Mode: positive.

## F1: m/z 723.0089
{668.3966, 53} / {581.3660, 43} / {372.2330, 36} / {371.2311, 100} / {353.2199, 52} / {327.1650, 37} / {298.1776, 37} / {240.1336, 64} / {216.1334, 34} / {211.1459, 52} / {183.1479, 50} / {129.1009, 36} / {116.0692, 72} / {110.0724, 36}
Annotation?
Unknown. Retention time: 3.4 min.

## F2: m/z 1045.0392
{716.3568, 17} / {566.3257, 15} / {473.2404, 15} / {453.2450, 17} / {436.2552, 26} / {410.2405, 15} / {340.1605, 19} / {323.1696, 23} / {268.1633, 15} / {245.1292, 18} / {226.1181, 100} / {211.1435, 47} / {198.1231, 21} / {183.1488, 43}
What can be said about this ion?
No annotation. Retention time: 4.9 min.

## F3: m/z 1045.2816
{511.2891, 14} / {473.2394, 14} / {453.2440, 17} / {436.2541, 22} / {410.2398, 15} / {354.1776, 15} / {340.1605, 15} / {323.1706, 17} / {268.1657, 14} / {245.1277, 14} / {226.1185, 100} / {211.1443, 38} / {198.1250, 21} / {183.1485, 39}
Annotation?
Unassigned. Retention time: 5.0 min.

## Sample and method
Sample origin: Homo sapiens
Mass spectrometer: maXis
Extract: methanol-water (4:1)
Material: breast milk
Method: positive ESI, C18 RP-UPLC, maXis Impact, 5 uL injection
Clinical group: healthy
MassIVE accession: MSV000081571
